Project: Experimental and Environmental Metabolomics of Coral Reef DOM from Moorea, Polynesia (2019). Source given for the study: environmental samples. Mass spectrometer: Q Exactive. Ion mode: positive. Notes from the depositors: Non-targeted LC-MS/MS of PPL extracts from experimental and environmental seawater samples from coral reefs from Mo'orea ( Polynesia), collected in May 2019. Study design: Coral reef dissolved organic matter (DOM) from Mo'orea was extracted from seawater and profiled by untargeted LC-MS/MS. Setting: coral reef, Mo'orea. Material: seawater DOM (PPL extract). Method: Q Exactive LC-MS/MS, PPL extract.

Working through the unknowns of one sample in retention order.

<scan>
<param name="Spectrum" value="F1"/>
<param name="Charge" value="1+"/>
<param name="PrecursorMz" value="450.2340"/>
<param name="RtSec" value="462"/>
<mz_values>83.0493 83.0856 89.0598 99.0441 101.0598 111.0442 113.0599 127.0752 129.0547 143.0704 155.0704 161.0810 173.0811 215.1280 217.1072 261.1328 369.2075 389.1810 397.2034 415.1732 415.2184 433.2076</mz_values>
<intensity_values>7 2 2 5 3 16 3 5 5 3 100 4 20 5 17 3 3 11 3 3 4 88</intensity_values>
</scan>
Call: Tentatively 1,4,7,14,17,20-hexaoxacyclohexacosane-8,13,21,26-tetrone, O=C1CCCCC(=O)OCCOCCOC(=O)CCCCC(=O)OCCOCCO1 or a related isomer (C20H32O10, [M+NH4]+). Class: Carboxylic acids and derivatives.
Fragment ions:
83.0493: C5H7O+
99.0441: C5H7O2+
111.0442: C6H7O2+
127.0752: C7H11O2+
129.0547: C6H9O3+
155.0704: C8H11O3+
173.0811: C8H13O4+
215.1280: C11H19O4+
217.1072: C10H17O5+
389.1810: C18H29O9+ loss of C2H7NO
433.2076: C20H33O10+ loss of NH3
Structure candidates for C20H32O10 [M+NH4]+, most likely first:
1,4,7,14,17,20-hexaoxacyclohexacosane-8,13,21,26-tetrone, O=C1CCCCC(=O)OCCOCCOC(=O)CCCCC(=O)OCCOCCO1, p=33%
other, p=67%

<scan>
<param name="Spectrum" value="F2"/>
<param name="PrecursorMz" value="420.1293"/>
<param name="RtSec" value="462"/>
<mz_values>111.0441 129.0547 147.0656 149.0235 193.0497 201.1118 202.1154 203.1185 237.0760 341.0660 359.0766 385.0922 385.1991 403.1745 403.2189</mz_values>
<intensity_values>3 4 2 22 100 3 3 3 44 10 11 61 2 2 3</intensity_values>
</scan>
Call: [M+NH4]+ of C20H18O9; best candidate, uncertain: O=C(O)c1ccc(C(=O)OCCOC(=O)c2ccc(C(=O)OCCO)cc2)cc1. Class: Benzene and substituted derivatives.
Fragment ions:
149.0235: C8H5O3+
193.0497: C10H9O4+
237.0760: C12H13O5+
341.0660: C18H13O7+ loss of C2H9NO2
359.0766: C18H15O8+ loss of C2H7NO
385.0922: C20H17O8+ loss of H2O + NH3
Structure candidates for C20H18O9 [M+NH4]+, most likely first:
O=C(O)c1ccc(C(=O)OCCOC(=O)c2ccc(C(=O)OCCO)cc2)cc1, p=60%
O=C(O)c1cccc(C(=O)OCCOC(=O)c2ccc(C(=O)OCCO)cc2)c1, p=5%
other, p=35%

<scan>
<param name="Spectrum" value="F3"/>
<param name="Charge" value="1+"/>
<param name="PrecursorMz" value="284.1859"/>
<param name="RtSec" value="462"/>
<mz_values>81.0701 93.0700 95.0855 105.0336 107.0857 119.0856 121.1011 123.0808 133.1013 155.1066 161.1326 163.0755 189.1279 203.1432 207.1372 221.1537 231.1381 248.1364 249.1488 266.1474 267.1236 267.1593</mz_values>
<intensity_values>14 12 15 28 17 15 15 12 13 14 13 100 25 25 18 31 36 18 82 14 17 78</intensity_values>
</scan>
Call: Likely formula C15H22O4 ([M+NH4]+, ion C15H26NO4+).
Fragment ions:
81.0701: C6H9+
93.0700: C7H9+
95.0855: C7H11+
105.0336: C7H5O+
107.0857: C8H11+
119.0856: C9H11+
121.1011: C9H13+
123.0808: C8H11O+
133.1013: C10H13+
155.1066: C9H15O2+
161.1326: C12H17+
189.1279: C13H17O+ loss of C2H9NO3
203.1432: C14H19O+ loss of CH7NO3
207.1372: C13H19O2+ loss of C2H7NO2
221.1537: C14H21O2+ loss of CH5NO2
231.1381: C15H19O2+ loss of 2 H2O + NH3
249.1488: C15H21O3+ loss of H2O + NH3
267.1593: C15H23O4+ loss of NH3

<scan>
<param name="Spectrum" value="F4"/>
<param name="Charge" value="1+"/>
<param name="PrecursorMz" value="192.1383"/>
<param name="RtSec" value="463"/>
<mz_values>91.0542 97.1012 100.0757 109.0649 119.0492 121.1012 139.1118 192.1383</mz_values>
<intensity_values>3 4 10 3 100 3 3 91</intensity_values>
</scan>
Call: [M+H]+ of C12H17NO; best candidate, uncertain: DEET, CCN(CC)C(=O)c1cccc(C)c1. Class: Benzene and substituted derivatives.
Fragment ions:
100.0757: C5H10NO+ loss of C7H8
119.0492: C8H7O+ loss of C4H11N
192.1383: C12H18NO+ precursor
Structure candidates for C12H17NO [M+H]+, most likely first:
DEET, CCN(CC)C(=O)c1cccc(C)c1, p=58%
N,N-diethyl-4-methylbenzamide, CCN(CC)C(=O)c1ccc(C)cc1, p=6%
N,N-diethyl-2-methylbenzamide, CCN(CC)C(=O)c1ccccc1C, p=4%
other, p=32%

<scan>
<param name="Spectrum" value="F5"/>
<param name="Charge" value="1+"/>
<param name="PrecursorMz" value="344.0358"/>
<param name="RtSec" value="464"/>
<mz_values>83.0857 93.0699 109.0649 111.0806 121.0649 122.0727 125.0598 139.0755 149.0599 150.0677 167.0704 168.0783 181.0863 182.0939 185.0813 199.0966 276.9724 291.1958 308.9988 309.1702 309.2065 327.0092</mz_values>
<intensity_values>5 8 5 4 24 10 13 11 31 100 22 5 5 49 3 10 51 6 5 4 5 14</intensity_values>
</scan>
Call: Neutral losses: NH3 to 327.0092. Low-mass fragments fit 125.0598 C7H9O2+, 121.0649 C8H9O+, 109.0649 C7H9O+, 93.0699 C7H9+. Candidate ion formulas, none certain: C14H15ClNO5S+ 0.34.

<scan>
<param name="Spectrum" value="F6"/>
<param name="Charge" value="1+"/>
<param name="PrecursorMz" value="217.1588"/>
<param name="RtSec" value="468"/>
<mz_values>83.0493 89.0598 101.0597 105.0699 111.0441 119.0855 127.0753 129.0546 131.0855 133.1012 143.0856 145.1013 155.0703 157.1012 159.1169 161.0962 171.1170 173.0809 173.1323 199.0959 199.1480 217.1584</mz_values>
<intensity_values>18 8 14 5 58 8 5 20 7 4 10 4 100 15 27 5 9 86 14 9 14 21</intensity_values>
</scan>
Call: The ion is C15H21O+. Much of the strong signal is not assigned to this ion.

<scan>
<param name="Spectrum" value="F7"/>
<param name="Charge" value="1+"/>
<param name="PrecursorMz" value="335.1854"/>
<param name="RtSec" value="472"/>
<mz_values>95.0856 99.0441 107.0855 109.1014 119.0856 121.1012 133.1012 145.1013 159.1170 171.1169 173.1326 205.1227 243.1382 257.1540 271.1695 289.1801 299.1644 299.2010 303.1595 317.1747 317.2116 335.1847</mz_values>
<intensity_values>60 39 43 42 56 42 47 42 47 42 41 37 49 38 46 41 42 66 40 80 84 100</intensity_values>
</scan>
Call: The ion is C19H27O5+.
Fragment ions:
95.0856: C7H11+
99.0441: C5H7O2+
107.0855: C8H11+
109.1014: C8H13+
119.0856: C9H11+
121.1012: C9H13+
133.1012: C10H13+
145.1013: C11H13+
159.1170: C12H15+
171.1169: C13H15+
173.1326: C13H17+
205.1227: C13H17O2+
243.1382: C16H19O2+ loss of C3H8O3
257.1540: C17H21O2+ loss of C2H6O3
271.1695: C18H23O2+ loss of CH2O2 + H2O
289.1801: C18H25O3+ loss of CH2O2
299.1644: C19H23O3+ loss of 2 H2O
303.1595: C18H23O4+ loss of CH4O
317.1747: C19H25O4+ loss of H2O
335.1847: C19H27O5+ precursor

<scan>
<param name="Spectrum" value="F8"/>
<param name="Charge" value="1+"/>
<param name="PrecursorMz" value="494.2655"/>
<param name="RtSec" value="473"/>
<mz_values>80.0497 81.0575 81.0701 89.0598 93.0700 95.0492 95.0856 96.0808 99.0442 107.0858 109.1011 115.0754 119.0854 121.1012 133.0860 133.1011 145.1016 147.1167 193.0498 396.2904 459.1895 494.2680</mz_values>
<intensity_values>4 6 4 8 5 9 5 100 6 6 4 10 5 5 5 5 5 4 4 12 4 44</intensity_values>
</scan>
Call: Candidate ion formulas, none certain: C28H36N3O5+ 0.73. Top candidate: [M+H]+ of C28H35N3O5. Assuming C28H36N3O5+: fragments: 193.0498 C10H9O4+, 147.1167 C11H15+, 145.1016 C11H13+, 133.1011 C10H13+, 121.1012 C9H13+, 119.0854 C9H11+, 115.0754 C6H11O2+, 109.1011 C8H13+, 107.0858 C8H11+, 99.0442 C5H7O2+, 96.0808 C6H10N+, 95.0856 C7H11+, 95.0492 C6H7O+, 93.0700 C7H9+, 81.0701 C6H9+, 80.0497 C5H6N+.

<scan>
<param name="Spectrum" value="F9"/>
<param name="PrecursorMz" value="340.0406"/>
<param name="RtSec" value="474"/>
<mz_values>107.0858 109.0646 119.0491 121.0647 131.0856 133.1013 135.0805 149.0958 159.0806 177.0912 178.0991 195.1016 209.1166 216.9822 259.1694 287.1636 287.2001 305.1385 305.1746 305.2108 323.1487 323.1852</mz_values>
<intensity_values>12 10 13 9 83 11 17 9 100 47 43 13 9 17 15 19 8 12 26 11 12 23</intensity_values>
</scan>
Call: Low-mass fragments fit 135.0805 C9H11O+, 133.1013 C10H13+, 131.0856 C10H11+, 121.0647 C8H9O+, 109.0646 C7H9O+, 107.0858 C8H11+. Candidate ion formulas, none certain: C15H15ClNO4S+ 0.20.

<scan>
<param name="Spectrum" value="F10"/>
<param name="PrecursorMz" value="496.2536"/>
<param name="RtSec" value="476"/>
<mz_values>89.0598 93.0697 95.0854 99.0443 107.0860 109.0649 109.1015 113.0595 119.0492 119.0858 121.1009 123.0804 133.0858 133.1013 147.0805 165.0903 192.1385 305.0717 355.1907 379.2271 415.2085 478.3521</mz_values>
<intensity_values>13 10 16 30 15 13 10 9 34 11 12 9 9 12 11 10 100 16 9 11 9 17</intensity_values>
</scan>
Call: Tentative composition C25H38NO9+. A better scan would help confirm this.
Fragment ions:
89.0598: C4H9O2+
93.0697: C7H9+
95.0854: C7H11+
99.0443: C5H7O2+
107.0860: C8H11+
109.0649: C7H9O+
109.1015: C8H13+
113.0595: C6H9O2+
119.0492: C8H7O+
119.0858: C9H11+
121.1009: C9H13+
123.0804: C8H11O+
133.0858: C6H13O3+
133.1013: C10H13+
147.0805: C10H11O+
165.0903: C10H13O2+
192.1385: C12H18NO+
355.1907: C22H27O4+

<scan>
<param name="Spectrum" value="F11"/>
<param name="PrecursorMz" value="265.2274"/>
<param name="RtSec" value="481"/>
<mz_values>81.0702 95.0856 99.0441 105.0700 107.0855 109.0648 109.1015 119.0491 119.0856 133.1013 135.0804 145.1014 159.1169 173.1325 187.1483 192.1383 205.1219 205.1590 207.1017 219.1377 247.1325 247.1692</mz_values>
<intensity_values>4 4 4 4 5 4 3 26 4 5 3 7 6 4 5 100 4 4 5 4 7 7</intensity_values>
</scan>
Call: Tentative composition C16H29N2O+. This spectrum alone may not be enough to confirm it.
Fragment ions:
81.0702: C6H9+
95.0856: C7H11+
105.0700: C8H9+
107.0855: C8H11+
109.0648: C7H9O+
119.0491: C8H7O+
119.0856: C9H11+
133.1013: C10H13+
145.1014: C11H13+
173.1325: C13H17+ loss of C3H12N2O
187.1483: C14H19+ loss of C2H10N2O
192.1383: C12H18NO+ loss of C4H11N

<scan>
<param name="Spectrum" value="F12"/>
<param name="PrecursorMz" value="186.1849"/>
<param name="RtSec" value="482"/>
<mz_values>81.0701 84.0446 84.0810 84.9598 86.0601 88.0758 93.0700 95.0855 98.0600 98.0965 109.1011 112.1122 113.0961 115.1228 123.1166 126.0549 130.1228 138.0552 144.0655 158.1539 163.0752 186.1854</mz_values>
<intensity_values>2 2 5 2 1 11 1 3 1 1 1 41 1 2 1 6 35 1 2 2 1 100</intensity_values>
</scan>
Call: Likely formula C11H23NO ([M+H]+, ion C11H24NO+).
Fragment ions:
81.0701: C6H9+
84.0810: C5H10N+
88.0758: C4H10NO+ loss of C7H14
95.0855: C7H11+ loss of C4H13NO
112.1122: C7H14N+ loss of C4H10O
130.1228: C7H16NO+ loss of C4H8
158.1539: C9H20NO+ loss of C2H4
186.1854: C11H24NO+ precursor

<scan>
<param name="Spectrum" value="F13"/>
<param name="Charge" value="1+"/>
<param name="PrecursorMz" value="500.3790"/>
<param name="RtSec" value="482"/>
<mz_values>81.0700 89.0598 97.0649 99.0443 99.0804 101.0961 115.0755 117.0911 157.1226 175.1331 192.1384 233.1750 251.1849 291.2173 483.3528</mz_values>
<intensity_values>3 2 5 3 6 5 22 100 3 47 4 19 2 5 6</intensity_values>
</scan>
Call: Likely PPG (8), CC(O)COC(C)COC(C)COC(C)COC(C)COC(C)COC(C)COC(C)CO (C24H50O9, [M+NH4]+). Class: Organooxygen compounds.
Fragment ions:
97.0649: C6H9O+
99.0804: C6H11O+
101.0961: C6H13O+
115.0755: C6H11O2+
117.0911: C6H13O2+
175.1331: C9H19O3+
192.1384: C12H18NO+
233.1750: C12H25O4+
483.3528: C24H51O9+ loss of NH3
Structure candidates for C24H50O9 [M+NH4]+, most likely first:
PPG (8), CC(O)COC(C)COC(C)COC(C)COC(C)COC(C)COC(C)COC(C)CO, p=76%
OCCCOCCCOCCCOCCCOCCCOCCCOCCCOCCCO, p=5%
CC(O)COC(C)COC(C)COC(C)COCC(C)OCC(C)OCC(C)OCC(C)O, p=4%
other, p=15%

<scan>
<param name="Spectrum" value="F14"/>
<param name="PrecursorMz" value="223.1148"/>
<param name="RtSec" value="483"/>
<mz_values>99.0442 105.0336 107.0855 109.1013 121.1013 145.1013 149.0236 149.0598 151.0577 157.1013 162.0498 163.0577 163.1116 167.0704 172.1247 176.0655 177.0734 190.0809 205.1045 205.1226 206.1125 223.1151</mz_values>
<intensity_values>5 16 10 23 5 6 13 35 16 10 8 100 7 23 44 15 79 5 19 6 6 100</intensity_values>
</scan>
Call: Likely formula C13H18OS ([M+H]+, ion C13H19OS+).
Fragment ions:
105.0336: C7H5O+
107.0855: C8H11+
109.1013: C8H13+
121.1013: C9H13+
145.1013: C11H13+ loss of C2H6OS
151.0577: C9H11S+ loss of C4H8O
157.1013: C12H13+ loss of CH6OS
163.0577: C10H11S+ loss of C3H8O
163.1116: C11H15O+ loss of C2H4S
172.1247: C13H16+•
176.0655: C11H12S+•
177.0734: C11H13S+ loss of C2H6O
205.1045: C13H17S+ loss of H2O
223.1151: C13H19OS+ precursor

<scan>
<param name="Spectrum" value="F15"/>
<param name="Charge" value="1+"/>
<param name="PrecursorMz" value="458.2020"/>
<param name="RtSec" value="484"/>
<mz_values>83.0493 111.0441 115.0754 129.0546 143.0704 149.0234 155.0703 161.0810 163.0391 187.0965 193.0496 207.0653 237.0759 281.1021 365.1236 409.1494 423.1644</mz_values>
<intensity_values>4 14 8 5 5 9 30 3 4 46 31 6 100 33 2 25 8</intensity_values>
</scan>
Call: Likely formula C21H28O10 ([M+NH4]+, ion C21H32NO10+).
Fragment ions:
83.0493: C5H7O+
111.0441: C6H7O2+
115.0754: C6H11O2+
129.0546: C6H9O3+
143.0704: C7H11O3+
149.0234: C8H5O3+
155.0703: C8H11O3+
187.0965: C9H15O4+
193.0496: C10H9O4+
207.0653: C11H11O4+
237.0759: C12H13O5+
281.1021: C14H17O6+
409.1494: C20H25O9+ loss of CH7NO
423.1644: C21H27O9+ loss of H2O + NH3

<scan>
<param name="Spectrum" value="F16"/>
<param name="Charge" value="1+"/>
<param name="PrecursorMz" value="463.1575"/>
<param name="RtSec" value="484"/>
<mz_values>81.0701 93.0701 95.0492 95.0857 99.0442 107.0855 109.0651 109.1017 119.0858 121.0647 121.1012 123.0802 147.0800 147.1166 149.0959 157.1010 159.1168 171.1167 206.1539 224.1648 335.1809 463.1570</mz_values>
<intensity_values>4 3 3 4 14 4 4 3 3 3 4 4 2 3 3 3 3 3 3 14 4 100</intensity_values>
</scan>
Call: Tentative composition C21H28NaO10+.
Fragment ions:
81.0701: C6H9+
93.0701: C7H9+
95.0492: C6H7O+
95.0857: C7H11+
99.0442: C5H7O2+
107.0855: C8H11+
109.0651: C7H9O+
109.1017: C8H13+
119.0858: C9H11+
121.0647: C8H9O+
121.1012: C9H13+
123.0802: C8H11O+
147.0800: C10H11O+
147.1166: C11H15+
149.0959: C10H13O+
157.1010: C12H13+
159.1168: C12H15+
171.1167: C13H15+
463.1570: C21H28NaO10+ precursor

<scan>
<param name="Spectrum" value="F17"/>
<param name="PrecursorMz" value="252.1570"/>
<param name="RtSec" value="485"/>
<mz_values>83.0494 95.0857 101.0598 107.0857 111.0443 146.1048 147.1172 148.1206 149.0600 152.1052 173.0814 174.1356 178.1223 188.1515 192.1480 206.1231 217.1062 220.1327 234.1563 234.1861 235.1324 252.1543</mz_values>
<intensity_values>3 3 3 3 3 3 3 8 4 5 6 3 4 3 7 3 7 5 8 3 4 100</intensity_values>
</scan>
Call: Low-mass fragments fit 101.0598 C5H9O2+, 95.0857 C7H11+, 83.0494 C5H7O+.

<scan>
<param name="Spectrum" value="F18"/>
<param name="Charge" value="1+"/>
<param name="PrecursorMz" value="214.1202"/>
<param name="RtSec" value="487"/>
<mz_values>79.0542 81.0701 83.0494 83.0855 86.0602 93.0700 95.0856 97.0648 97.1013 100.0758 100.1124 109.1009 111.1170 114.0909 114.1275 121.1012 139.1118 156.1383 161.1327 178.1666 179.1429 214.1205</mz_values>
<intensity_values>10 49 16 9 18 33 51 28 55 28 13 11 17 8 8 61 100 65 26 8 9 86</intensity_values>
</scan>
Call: Tentative composition C12H17NNaO+. A better scan would help confirm this.
Fragment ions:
79.0542: C6H7+
81.0701: C6H9+
83.0494: C5H7O+
83.0855: C6H11+
86.0602: C4H8NO+
93.0700: C7H9+
95.0856: C7H11+
97.0648: C6H9O+
97.1013: C7H13+
100.0758: C5H10NO+
100.1124: C6H14N+
109.1009: C8H13+
111.1170: C8H15+
114.0909: C6H12NO+
121.1012: C9H13+ loss of C3H4NNaO
139.1118: C9H15O+ loss of C3H2NNa
161.1327: C12H17+ loss of NNaO
214.1205: C12H17NNaO+ precursor

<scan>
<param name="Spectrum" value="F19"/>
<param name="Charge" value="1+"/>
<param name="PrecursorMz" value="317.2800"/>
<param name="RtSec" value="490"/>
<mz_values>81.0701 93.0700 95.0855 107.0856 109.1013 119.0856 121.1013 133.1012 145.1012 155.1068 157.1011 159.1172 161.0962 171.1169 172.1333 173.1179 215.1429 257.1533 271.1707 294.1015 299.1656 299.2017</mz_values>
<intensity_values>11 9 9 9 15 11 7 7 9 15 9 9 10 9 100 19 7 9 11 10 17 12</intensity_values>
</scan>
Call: Low-mass fragments fit 173.1179 C9H17O3+, 172.1333 C9H18NO2+, 109.1013 C8H13+, 107.0856 C8H11+, 95.0855 C7H11+, 93.0700 C7H9+, 81.0701 C6H9+. Candidate ion formulas, none certain: C17H37N2O3+ 0.30.

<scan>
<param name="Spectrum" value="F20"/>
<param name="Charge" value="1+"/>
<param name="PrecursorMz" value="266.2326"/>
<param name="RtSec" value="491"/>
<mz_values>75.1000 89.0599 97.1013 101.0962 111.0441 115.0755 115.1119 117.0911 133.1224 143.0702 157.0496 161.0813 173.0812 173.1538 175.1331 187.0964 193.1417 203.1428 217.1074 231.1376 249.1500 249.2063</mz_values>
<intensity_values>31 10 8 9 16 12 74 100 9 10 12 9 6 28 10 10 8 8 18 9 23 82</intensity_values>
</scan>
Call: Tentatively Tri(propylene glycol) butyl ether, CCCCOCC(C)OCC(C)OCC(C)O or a related isomer (C13H28O4, [M+NH4]+). Class: Organooxygen compounds.
Fragment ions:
89.0599: C4H9O2+
97.1013: C7H13+
101.0962: C6H13O+
115.0755: C6H11O2+
115.1119: C7H15O+
117.0911: C6H13O2+
133.1224: C7H17O2+
173.1538: C10H21O2+ loss of C3H11NO2
249.2063: C13H29O4+ loss of NH3

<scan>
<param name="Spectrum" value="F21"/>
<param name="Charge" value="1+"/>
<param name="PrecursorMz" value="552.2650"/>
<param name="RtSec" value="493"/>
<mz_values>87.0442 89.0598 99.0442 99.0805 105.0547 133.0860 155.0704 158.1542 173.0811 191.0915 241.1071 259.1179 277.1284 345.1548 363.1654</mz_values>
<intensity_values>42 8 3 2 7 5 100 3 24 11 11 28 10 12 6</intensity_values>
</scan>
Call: Likely CC(O)CC(=O)OC(C)CC(=O)OC(C)CC(=O)OC(C)CC(=O)OC(C)CC(=O)OC(C)CC(=O)O (C24H38O13, [M+NH4]+). Class: Carboxylic acids and derivatives.
Fragment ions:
87.0442: C4H7O2+
89.0598: C4H9O2+
105.0547: C4H9O3+
133.0860: C6H13O3+
155.0704: C8H11O3+
173.0811: C8H13O4+
191.0915: C8H15O5+
241.1071: C12H17O5+
259.1179: C12H19O6+
277.1284: C12H21O7+
345.1548: C16H25O8+
363.1654: C16H27O9+
Structure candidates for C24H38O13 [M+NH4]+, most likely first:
CC(O)CC(=O)OC(C)CC(=O)OC(C)CC(=O)OC(C)CC(=O)OC(C)CC(=O)OC(C)CC(=O)O, p=76%
other, p=24%

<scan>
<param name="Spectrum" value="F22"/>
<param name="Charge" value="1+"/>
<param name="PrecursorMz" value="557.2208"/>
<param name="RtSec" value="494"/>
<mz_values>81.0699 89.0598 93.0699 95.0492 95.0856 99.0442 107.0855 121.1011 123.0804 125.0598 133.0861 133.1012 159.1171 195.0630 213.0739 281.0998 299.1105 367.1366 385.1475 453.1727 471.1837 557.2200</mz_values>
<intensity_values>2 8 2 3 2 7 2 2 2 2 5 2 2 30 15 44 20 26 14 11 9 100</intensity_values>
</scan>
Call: [M+Na]+ of C24H38O13; best candidate, uncertain: CC(O)CC(=O)OC(C)CC(=O)OC(C)CC(=O)OC(C)CC(=O)OC(C)CC(=O)OC(C)CC(=O)O. Class: Carboxylic acids and derivatives.
Fragment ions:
81.0699: C6H9+
89.0598: C4H9O2+
93.0699: C7H9+
95.0492: C6H7O+
95.0856: C7H11+
99.0442: C5H7O2+
107.0855: C8H11+
121.1011: C9H13+
123.0804: C8H11O+
125.0598: C7H9O2+
133.0861: C6H13O3+
133.1012: C10H13+
159.1171: C12H15+
195.0630: C8H12NaO4+
213.0739: C8H14NaO5+
281.0998: C12H18NaO6+
299.1105: C12H20NaO7+
367.1366: C16H24NaO8+
385.1475: C16H26NaO9+
453.1727: C20H30NaO10+
471.1837: C20H32NaO11+ loss of C4H6O2
557.2200: C24H38NaO13+ precursor
Structure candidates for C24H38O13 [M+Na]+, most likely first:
CC(O)CC(=O)OC(C)CC(=O)OC(C)CC(=O)OC(C)CC(=O)OC(C)CC(=O)OC(C)CC(=O)O, p=53%
other, p=47%
